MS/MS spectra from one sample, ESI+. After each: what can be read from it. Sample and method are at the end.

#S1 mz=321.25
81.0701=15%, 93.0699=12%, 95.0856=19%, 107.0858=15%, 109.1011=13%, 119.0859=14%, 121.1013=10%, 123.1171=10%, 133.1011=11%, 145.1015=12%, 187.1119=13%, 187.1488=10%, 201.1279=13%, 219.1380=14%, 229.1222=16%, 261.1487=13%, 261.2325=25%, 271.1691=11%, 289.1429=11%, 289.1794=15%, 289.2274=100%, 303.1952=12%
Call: By mass alone: 123.1171 C9H15+, 121.1013 C9H13+, 119.0859 C9H11+, 109.1011 C8H13+, 107.0858 C8H11+, 95.0856 C7H11+, 93.0699 C7H9+, 81.0701 C6H9+. Eluted at 598 s.

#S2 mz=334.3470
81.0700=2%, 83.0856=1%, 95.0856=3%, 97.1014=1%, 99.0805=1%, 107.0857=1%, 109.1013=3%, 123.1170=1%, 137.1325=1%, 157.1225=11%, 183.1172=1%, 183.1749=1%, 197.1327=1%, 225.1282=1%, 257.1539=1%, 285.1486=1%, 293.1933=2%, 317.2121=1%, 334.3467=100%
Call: By mass alone: 137.1325 C10H17+, 123.1170 C9H15+, 109.1013 C8H13+, 99.0805 C6H11O+, 97.1014 C7H13+, 95.0856 C7H11+, 83.0856 C6H11+, 81.0700 C6H9+. Eluted at 611 s.

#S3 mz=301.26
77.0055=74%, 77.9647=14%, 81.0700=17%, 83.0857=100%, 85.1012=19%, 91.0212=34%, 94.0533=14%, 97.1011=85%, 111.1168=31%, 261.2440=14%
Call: By mass alone: 111.1168 C8H15+, 97.1011 C7H13+, 85.1012 C6H13+, 83.0857 C6H11+, 81.0700 C6H9+. Eluted at 674 s.

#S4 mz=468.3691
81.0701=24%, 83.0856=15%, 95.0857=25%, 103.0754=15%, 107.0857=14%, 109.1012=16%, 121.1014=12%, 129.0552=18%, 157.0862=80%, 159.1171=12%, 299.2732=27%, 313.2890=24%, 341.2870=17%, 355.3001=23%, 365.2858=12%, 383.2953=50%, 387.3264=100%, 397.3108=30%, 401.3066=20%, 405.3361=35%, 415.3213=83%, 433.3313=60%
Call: By mass alone: 159.1171 C12H15+, 157.0862 C8H13O3+, 129.0552 C6H9O3+, 121.1014 C9H13+, 109.1012 C8H13+, 107.0857 C8H11+, 103.0754 C5H11O2+, 95.0857 C7H11+, 83.0856 C6H11+, 81.0701 C6H9+. Eluted at 675 s.

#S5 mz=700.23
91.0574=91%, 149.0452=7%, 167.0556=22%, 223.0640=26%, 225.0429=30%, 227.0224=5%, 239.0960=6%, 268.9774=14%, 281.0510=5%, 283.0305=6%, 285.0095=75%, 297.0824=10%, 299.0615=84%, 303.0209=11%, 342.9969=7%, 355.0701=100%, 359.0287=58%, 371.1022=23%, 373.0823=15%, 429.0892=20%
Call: Reads as siloxane background ion. Eluted at 764 s.

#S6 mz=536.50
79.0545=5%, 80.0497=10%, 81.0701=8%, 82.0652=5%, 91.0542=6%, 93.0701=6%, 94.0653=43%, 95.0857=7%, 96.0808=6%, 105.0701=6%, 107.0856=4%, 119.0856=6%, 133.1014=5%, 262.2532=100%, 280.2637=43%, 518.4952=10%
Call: By mass alone: 119.0856 C9H11+, 105.0701 C8H9+, 96.0808 C6H10N+, 95.0857 C7H11+, 94.0653 C6H8N+, 93.0701 C7H9+, 91.0542 C7H7+, 82.0652 C5H8N+, 81.0701 C6H9+, 80.0497 C5H6N+. Eluted at 783 s.

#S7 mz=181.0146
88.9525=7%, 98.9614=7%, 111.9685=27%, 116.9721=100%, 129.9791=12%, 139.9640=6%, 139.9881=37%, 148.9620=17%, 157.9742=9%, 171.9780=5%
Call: Reads as inorganic or metal-containing ion. Eluted at 784 s.

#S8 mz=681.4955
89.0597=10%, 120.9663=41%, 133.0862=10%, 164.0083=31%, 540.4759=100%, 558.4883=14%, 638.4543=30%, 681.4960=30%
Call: By mass alone: 133.0862 C6H13O3+, 89.0597 C4H9O2+. Eluted at 785 s.

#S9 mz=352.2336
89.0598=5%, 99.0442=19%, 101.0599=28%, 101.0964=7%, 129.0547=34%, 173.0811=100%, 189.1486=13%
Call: By mass alone: 129.0547 C6H9O3+, 101.0964 C6H13O+, 101.0599 C5H9O2+, 99.0442 C5H7O2+. Eluted at 793 s.

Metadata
Source given for the study: environmental samples
Acquired on: Q Exactive
Material: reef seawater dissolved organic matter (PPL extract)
Setting: coral reef, Moorea
Extract: solid-phase extraction (PPL)
Study: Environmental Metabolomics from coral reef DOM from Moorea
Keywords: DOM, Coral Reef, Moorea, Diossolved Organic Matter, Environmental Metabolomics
